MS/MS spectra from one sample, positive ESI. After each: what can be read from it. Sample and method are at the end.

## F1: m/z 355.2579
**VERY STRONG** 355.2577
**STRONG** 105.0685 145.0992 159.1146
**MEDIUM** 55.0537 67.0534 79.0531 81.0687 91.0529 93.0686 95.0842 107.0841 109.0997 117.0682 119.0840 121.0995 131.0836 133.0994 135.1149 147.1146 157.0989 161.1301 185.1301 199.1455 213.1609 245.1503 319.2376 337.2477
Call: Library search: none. No confident formula. Mass differences fit H2O to 337.2477. Small ions: 55.0537 C4H7+. Retention time: 362 s.

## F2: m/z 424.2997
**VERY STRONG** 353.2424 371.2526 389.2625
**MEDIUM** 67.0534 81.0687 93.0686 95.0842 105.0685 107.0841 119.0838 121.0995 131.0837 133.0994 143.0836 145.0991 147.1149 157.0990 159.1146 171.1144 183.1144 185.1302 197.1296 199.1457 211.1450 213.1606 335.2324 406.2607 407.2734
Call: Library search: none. No confident formula. Mass differences fit NH3 to 407.2734, H2O + NH3 to 389.2625. Retention time: 352 s.

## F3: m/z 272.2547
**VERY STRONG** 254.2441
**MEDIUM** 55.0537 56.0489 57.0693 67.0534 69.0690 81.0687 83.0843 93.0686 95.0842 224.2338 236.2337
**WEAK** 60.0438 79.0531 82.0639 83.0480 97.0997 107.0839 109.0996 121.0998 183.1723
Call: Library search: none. No confident formula. Mass differences fit H2O to 254.2441. Small ions: 56.0489 C3H6N+, 55.0537 C4H7+. Retention time: 369 s.

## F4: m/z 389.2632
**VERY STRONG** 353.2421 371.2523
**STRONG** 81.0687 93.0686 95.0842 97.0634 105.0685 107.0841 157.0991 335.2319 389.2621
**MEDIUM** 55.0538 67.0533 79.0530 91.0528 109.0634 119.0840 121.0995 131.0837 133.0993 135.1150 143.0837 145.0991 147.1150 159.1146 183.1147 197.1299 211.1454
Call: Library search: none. No confident formula. Mass differences fit H2O to 371.2523, 2 H2O to 353.2421, 3 H2O to 335.2319. Small ions: 55.0538 C4H7+. Retention time: 375 s.

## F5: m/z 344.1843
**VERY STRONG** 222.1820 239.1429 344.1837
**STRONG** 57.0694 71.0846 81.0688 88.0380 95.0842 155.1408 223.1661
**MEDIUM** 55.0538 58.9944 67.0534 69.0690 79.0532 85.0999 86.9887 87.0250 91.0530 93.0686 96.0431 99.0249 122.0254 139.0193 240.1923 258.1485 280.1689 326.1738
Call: Ion formula probably C13H31NO7P+. May be an in-source fragment. Retention time: 349 s.

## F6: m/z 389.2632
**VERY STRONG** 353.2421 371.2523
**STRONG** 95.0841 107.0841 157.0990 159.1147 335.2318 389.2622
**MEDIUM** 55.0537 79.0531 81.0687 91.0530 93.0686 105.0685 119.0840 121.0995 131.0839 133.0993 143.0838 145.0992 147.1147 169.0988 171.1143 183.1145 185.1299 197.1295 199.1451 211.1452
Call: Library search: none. No confident formula. Mass differences fit H2O to 371.2523, 2 H2O to 353.2421, 3 H2O to 335.2318. Small ions: 55.0537 C4H7+. Retention time: 348 s.

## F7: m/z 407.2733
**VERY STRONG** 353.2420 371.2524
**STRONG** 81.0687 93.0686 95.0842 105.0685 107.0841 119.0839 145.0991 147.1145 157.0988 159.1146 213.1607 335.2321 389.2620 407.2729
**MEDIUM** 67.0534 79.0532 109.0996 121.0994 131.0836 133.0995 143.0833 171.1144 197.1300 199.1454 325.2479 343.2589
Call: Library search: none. No confident formula. Mass differences fit H2O to 389.2620, 2 H2O to 371.2524, 3 H2O to 353.2420. Retention time: 366 s.

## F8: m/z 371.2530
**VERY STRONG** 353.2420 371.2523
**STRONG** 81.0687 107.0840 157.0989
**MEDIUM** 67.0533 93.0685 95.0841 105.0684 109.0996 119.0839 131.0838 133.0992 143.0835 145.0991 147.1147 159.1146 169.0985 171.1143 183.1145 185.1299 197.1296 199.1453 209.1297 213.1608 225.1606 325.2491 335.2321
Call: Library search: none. No confident formula. Mass differences fit H2O to 353.2420, 2 H2O to 335.2321. Retention time: 344 s.

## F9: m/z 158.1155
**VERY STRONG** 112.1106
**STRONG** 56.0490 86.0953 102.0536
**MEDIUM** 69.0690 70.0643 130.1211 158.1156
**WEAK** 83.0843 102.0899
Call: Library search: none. No confident formula. Mass differences fit CH2O2 to 112.1106, C4H8 to 102.0536. Small ions: 56.0490 C3H6N+. Retention time: 388 s.

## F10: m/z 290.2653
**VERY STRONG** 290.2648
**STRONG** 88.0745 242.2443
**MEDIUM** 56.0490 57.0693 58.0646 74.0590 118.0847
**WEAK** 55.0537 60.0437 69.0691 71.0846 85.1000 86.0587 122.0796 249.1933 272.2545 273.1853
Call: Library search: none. No confident formula. Small ions: 58.0646 C3H8N+, 57.0693 C4H9+, 56.0490 C3H6N+. Retention time: 359 s.

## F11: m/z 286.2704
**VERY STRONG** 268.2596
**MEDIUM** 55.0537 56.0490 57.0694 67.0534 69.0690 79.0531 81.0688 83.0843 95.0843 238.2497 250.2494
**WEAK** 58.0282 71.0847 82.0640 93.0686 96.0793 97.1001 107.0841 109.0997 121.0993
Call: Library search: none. No confident formula. Mass differences fit H2O to 268.2596. Small ions: 57.0694 C4H9+, 56.0490 C3H6N+, 55.0537 C4H7+. Retention time: 384 s.

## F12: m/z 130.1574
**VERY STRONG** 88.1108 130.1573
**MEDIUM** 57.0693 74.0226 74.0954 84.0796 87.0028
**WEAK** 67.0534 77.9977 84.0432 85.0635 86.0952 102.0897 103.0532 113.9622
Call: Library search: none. No confident formula. Mass differences fit C3H6 to 88.1108, C4H8 to 74.0954. Small ions: 57.0693 C4H9+. Retention time: 378 s.

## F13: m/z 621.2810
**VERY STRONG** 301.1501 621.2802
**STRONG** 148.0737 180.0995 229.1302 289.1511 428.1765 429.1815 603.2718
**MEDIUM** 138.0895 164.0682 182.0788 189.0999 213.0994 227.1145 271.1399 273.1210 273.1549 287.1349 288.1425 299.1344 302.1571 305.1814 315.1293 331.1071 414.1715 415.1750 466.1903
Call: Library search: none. No confident formula. Retention time: 359 s.

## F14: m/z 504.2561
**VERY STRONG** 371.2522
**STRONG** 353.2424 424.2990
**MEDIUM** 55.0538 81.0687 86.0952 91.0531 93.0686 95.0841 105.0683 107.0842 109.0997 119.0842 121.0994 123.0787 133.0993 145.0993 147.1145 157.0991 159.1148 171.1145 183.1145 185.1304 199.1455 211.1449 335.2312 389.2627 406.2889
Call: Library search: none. No confident formula. Mass differences fit SO3 to 424.2990. Small ions: 55.0538 C4H7+. Retention time: 356 s.

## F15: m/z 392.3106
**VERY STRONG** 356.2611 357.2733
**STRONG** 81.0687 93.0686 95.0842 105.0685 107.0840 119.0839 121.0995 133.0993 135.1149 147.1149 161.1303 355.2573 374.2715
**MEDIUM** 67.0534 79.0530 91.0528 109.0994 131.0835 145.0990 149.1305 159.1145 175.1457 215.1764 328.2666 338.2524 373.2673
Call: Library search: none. No confident formula. Mass differences fit H2O + NH3 to 357.2733. Retention time: 368 s.

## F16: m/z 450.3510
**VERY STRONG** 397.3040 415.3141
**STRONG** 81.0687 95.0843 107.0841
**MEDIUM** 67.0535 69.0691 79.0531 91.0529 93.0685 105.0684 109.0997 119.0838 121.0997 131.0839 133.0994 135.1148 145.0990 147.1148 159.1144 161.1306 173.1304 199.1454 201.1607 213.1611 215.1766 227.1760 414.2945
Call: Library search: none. No confident formula. Mass differences fit H2O + NH3 to 415.3141. Retention time: 378 s.

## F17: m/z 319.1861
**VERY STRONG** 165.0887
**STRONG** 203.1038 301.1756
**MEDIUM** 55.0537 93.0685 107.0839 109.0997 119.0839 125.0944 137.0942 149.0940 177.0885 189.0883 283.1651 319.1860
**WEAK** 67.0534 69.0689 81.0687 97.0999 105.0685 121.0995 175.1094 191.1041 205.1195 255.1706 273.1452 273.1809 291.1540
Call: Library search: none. No confident formula. Mass differences fit H2O to 301.1756, 2 H2O to 283.1651. Small ions: 55.0537 C4H7+. Retention time: 362 s.

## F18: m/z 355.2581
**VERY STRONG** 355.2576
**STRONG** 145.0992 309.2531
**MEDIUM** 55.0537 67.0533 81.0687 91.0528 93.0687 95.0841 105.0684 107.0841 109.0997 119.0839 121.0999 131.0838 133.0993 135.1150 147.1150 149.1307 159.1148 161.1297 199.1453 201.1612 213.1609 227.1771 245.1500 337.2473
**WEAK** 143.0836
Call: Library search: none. No confident formula. Mass differences fit H2O to 337.2473, CH2O2 to 309.2531. Small ions: 55.0537 C4H7+. Retention time: 389 s.

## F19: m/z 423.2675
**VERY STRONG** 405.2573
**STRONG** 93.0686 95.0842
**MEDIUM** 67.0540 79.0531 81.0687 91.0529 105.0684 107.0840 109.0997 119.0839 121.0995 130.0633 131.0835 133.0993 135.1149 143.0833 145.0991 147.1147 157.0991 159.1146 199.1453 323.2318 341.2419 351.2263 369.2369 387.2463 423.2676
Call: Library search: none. No confident formula. Mass differences fit H2O to 405.2573. Small ions: 67.0540 C5H7+. Retention time: 349 s.

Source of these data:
Source: Mus musculus
MS platform: Q Exactive
Project: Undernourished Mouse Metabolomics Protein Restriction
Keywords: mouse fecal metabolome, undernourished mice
